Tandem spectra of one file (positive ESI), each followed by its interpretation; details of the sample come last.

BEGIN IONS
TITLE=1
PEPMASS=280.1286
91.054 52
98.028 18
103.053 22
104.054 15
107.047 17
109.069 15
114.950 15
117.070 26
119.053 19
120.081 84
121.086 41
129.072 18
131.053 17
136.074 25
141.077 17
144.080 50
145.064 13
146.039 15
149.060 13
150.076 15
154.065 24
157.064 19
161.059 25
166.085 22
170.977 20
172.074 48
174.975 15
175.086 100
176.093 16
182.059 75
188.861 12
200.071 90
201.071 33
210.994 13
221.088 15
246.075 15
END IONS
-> Likely asparaginyl-phenylalanine, NC(=O)CC(N)C(=O)NC(Cc1ccccc1)C(=O)O or a close isomer (C13H17N3O4, [M+H]+). Confidence 0.90. Retention time: 157 s.
Structure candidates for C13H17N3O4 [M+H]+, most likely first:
  asparaginyl-phenylalanine, NC(=O)CC(N)C(=O)NC(Cc1ccccc1)C(=O)O, p=38%
  none of these, p=62%
Peak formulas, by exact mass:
  200.071 C12H10NO2+ loss of CH8N2O2
  182.059 C12H8NO+ loss of CH10N2O3
  176.093 C7H14NO4+
  175.086 C10H11N2O+
  172.074 C11H10NO+
  166.085 C9H12NO2+
  161.059 C10H9O2+
  157.064 C11H9O+
  154.065 C11H8N+
  150.076 C5H12NO4+
  149.060 C9H9O2+
  145.064 C10H9O+
  144.080 C10H10N+
  120.081 C8H10N+
  117.070 C9H9+
  103.053 C8H7+
  91.054 C7H7+

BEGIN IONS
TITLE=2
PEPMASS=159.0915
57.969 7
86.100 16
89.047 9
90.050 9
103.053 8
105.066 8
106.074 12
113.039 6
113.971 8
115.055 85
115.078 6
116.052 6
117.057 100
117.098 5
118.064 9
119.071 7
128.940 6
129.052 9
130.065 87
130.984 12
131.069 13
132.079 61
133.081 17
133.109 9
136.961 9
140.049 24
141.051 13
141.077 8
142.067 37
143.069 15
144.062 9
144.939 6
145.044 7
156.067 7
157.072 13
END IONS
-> Best ion formula, uncertain: C10H11N2+. May be an in-source fragment. Confidence 0.81. Retention time: 176 s.
Peak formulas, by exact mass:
  130.065 C9H8N+ loss of CH3N
  118.064 C8H8N+ loss of C2H3N
  115.055 C9H7+ loss of CH4N2
  113.039 C9H5+ loss of CH6N2
  103.053 C8H7+ loss of C2H4N2

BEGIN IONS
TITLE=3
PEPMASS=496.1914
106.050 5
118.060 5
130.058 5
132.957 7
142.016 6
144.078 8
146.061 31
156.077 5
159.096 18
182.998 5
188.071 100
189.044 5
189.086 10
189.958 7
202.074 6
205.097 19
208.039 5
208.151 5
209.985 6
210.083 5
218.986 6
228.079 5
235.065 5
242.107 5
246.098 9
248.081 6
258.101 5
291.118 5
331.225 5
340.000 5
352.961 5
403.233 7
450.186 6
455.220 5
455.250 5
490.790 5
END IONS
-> Best ion formula, uncertain: C22H30N3O10+. Confidence 0.80. Retention time: 198 s.
Peak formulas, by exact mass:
  450.186 C21H28N3O8+ loss of CH2O2
  291.118 C11H19N2O7+
  258.101 C17H12N3+
  248.081 C15H10N3O+
  246.098 C10H16NO6+
  205.097 C11H13N2O2+
  189.086 C7H13N2O4+
  188.071 C11H10NO2+
  156.077 C6H10N3O2+
  146.061 C9H8NO+
  106.050 C3H8NO3+

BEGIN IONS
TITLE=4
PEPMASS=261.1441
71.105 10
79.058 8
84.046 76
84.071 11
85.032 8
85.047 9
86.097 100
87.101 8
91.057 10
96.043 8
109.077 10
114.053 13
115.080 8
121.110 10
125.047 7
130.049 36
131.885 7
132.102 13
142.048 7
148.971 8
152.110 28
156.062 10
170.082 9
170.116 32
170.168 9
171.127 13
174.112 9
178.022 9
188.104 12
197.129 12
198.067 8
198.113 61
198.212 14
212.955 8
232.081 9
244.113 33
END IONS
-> Likely gamma-Glutamylleucine, CC(C)CC(NC(=O)CCC(N)C(=O)O)C(=O)O or a close isomer (C11H20N2O5, [M+H]+). Confidence 0.85. Retention time: 206 s.
Structure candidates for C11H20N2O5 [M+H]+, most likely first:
  gamma-Glutamylleucine, CC(C)CC(NC(=O)CCC(N)C(=O)O)C(=O)O, p=44%
  gamma-Glu-Ile, CCC(C)C(NC(=O)CCC(N)C(=O)O)C(=O)O, p=5%
  CC(C)CC(NC(CCC(N)=O)C(=O)O)C(=O)O, p=4%
  Glu-Leu, CC(C)CC(NC(=O)C(N)CCC(=O)O)C(=O)O, p=3%
  none of these, p=44%
Peak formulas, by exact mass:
  198.113 C10H16NO3+ loss of CH5NO2
  197.129 C10H17N2O2+ loss of CH2O2 + H2O
  174.112 C8H16NO3+ loss of C3H5NO2
  170.116 C9H16NO2+ loss of C2H5NO3
  170.082 C8H12NO3+ loss of C3H9NO2
  132.102 C6H14NO2+
  130.049 C5H8NO3+
  109.077 C6H9N2+
  96.043 C5H6NO+
  86.097 C5H12N+
  84.046 C4H6NO+

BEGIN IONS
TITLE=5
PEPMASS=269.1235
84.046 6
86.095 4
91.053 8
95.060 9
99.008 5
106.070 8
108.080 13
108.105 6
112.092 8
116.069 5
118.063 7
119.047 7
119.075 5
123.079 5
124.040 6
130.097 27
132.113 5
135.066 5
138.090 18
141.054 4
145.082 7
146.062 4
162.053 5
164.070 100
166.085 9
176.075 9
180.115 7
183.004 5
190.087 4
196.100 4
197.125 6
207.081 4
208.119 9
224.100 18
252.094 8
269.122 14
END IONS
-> Formula candidates: C11H17N4O4+ (66% of fragment height). If right, neutral C11H16N4O4, [M+H]+. Assuming C11H17N4O4+: peaks explained: 164.070 C9H10NO2+, 141.054 C7H9O3+, 138.090 C8H12NO+, 132.113 C5H14N3O+, 130.097 C5H12N3O+, 124.040 C6H6NO2+, 108.080 C7H10N+, 99.008 C4H3O3+, 95.060 C5H7N2+, 91.053 C7H7+. Retention time: 213 s.

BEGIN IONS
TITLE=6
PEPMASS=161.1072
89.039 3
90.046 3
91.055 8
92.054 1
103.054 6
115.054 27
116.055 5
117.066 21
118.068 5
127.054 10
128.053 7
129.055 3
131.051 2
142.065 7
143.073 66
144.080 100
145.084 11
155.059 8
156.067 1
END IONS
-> Likely Tryptamine, NCCc1c[nH]c2ccccc12 (C10H12N2, [M+H]+). Likely class: Indoles and derivatives. Confidence 0.83. Retention time: 215 s.
Structure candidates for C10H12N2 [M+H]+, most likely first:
  Tryptamine, NCCc1c[nH]c2ccccc12, p=83%
  none of these, p=17%
Peak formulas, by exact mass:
  144.080 C10H10N+ loss of NH3
  115.054 C9H7+ loss of CH6N2
  103.054 C8H7+ loss of C2H6N2
  91.055 C7H7+ loss of C3H6N2

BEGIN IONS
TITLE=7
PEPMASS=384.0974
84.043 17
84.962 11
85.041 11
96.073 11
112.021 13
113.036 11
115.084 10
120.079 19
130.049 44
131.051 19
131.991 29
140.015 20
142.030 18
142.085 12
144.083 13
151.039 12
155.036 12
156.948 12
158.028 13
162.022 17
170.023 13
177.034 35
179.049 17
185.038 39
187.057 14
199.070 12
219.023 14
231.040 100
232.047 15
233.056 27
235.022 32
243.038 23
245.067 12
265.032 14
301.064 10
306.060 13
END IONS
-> Formula candidates: C18H18F3NO3P+ (100% of fragment height). Retention time: 215 s.

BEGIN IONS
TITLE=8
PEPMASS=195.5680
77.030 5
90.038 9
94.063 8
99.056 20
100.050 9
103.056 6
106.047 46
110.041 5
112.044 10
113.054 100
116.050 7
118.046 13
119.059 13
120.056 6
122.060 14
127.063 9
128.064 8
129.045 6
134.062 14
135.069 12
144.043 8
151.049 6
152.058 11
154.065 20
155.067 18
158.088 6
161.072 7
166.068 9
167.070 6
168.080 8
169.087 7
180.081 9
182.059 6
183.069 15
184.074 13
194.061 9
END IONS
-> No annotation. Retention time: 218 s.

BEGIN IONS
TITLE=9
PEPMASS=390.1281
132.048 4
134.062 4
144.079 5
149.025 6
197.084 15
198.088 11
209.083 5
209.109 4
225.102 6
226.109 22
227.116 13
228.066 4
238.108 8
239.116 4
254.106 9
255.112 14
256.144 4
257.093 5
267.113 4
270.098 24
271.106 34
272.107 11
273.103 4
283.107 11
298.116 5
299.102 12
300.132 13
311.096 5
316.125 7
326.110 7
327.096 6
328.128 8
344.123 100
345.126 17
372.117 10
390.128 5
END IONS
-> Best ion formula, uncertain: C18H20N3O7+. Likely class: Carboxylic acids and derivatives. Confidence 0.68. Retention time: 218 s.
Peak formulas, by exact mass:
  390.128 C18H20N3O7+ precursor
  372.117 C18H18N3O6+ loss of H2O
  344.123 C17H18N3O5+ loss of CH2O2
  328.128 C17H18N3O4+ loss of CH2O3
  327.096 C17H15N2O5+ loss of CH5NO2
  299.102 C16H15N2O4+ loss of C2H5NO3
  283.107 C16H15N2O3+
  271.106 C15H15N2O3+
  270.098 C12H16NO6+
  257.093 C14H13N2O3+
  256.144 C15H18N3O+
  255.112 C15H15N2O2+
  239.116 C15H15N2O+
  238.108 C12H16NO4+
  228.066 C13H10NO3+
  227.116 C14H15N2O+
  226.109 C11H16NO4+
  225.102 C14H13N2O+
  198.088 C8H12N3O3+

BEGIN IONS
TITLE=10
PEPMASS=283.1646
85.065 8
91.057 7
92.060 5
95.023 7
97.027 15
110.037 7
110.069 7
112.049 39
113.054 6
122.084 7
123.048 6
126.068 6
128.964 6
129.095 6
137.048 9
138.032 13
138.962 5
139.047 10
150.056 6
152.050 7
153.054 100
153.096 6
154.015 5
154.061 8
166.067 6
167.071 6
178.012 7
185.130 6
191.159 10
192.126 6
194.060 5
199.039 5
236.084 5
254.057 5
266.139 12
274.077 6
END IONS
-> Best ion formula, uncertain: C14H23N2O4+. Confidence 0.52. Retention time: 218 s.
Peak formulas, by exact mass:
  266.139 C14H20NO4+ loss of NH3
  167.071 C9H11O3+
  153.054 C8H9O3+
  152.050 C11H6N+
  150.056 C8H8NO2+
  97.027 C5H5O2+
  95.023 C4H3N2O+
  85.065 C5H9O+

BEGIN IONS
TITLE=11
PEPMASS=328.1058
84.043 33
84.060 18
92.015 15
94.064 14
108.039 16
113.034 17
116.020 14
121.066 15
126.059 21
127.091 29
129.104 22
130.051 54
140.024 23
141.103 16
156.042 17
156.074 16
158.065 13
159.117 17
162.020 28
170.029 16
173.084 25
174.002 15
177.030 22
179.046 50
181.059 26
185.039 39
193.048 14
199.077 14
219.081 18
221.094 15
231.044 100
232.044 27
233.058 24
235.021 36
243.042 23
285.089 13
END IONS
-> No annotation. Retention time: 218 s.

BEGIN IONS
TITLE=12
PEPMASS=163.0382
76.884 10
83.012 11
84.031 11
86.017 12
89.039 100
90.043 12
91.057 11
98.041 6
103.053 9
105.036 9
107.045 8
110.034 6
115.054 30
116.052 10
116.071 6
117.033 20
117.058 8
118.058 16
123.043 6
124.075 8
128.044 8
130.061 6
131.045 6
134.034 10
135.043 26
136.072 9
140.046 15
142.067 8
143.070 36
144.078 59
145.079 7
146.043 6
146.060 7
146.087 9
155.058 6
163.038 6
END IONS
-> Composition C9H7O3+; not identified further. A better scan would help confirm this. Retention time: 221 s.

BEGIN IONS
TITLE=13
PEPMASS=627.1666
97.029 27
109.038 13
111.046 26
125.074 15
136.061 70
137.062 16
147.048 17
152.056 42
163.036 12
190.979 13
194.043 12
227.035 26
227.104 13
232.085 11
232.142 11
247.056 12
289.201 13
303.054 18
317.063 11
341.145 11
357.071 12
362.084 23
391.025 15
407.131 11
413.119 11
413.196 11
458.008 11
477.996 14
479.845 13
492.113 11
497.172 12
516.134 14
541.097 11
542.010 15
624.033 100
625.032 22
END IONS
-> Best ion formula, uncertain: C21H28N10O11P+. Confidence 0.56. Retention time: 231 s.
Structure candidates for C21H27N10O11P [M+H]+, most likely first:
  COC1C(CO)OC(n2cnc3c(=O)[nH]c(N)nc32)C1OP(=O)(O)OCC1OC(n2cnc3c(N)ncnc32)C(O)C1O, p=16%
  Nc1nc2c(ncn2C2OCC(O)(CCO)C2OP(=O)(O)OCC2OC(n3cnc4c(N)ncnc43)C(O)C2O)c(=O)[nH]1, p=10%
  Nc1nc2c(ncn2C2OC(CO)C(O)C2OP(=O)(O)OCCC2OC(n3cnc4c(N)ncnc43)C(O)C2O)c(=O)[nH]1, p=7%
  Nc1nc2c(ncn2C2OC(CO)(CO)CC2OP(=O)(O)OCC2OC(n3cnc4c(N)ncnc43)C(O)C2O)c(=O)[nH]1, p=6%
  Nc1nc2c(ncn2C2OC(CCO)C(O)C2OP(=O)(O)OCC2OC(n3cnc4c(N)ncnc43)C(O)C2O)c(=O)[nH]1, p=5%
  none of these, p=56%
Peak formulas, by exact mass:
  458.008 C12H9N7O11P+
  97.029 C5H5O2+

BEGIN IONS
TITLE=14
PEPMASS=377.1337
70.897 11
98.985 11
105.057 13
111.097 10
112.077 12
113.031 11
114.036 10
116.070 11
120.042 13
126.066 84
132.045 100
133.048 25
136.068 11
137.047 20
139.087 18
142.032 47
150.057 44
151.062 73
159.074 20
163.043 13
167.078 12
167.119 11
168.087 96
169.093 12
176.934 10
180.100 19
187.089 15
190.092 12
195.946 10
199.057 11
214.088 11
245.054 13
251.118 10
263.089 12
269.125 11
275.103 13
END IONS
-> Small ions: 167.119 C9H15N2O+, 116.070 C5H10NO2+. Retention time: 234 s.

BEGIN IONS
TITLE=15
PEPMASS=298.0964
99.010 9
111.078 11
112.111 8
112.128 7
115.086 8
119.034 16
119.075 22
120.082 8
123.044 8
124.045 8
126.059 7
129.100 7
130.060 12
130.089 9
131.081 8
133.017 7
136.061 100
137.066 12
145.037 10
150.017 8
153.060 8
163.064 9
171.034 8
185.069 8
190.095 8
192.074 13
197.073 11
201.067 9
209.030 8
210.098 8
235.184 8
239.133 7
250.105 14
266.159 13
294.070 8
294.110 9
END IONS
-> Likely formula C11H15N5O3S ([M+H]+, ion C11H16N5O3S+). A better scan would help confirm this. Confidence 0.71. Retention time: 234 s.
Structure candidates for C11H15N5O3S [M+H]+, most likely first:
  5'-methylthioadenosine, CSCC1OC(n2cnc3c(N)ncnc32)C(O)C1O, p=8%
  CC1(n2cnc3c(N)ncnc32)OC(CO)C(O)C1S, p=3%
  CSC1C(O)C(CO)OC1n1cnc2c(N)ncnc21, p=3%
  none of these, p=86%
Peak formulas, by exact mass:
  210.098 C8H12N5O2+ loss of C3H4OS
  197.073 C9H13N2OS+
  171.034 C5H7N4OS+
  163.064 C4H11N4OS+
  136.061 C5H6N5+
  131.081 C5H11N2O2+
  130.060 C4H8N3O2+
  123.044 C7H7O2+
  120.082 C8H10N+
  119.034 C5H3N4+
  115.086 C5H11N2O+
  112.111 C7H14N+

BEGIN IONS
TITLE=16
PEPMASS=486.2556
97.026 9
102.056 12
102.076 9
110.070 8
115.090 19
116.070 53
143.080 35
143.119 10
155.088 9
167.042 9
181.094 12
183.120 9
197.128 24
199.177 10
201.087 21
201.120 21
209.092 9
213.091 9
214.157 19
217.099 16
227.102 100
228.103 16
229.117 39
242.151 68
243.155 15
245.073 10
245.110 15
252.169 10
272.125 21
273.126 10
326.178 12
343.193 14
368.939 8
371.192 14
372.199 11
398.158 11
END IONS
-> Small ions: 143.119 C7H15N2O+, 116.070 C5H10NO2+. Retention time: 236 s.

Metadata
Organism or sample type: Solanum tuberosum
Acquired on: maXis Impact
Sample metadata: material: potato tuber; flesh color: Purple; strain: Purple Majesty; treatment: raw (unprocessed); method: C18 reversed-phase, positive polarity, maXis Impact
Dataset: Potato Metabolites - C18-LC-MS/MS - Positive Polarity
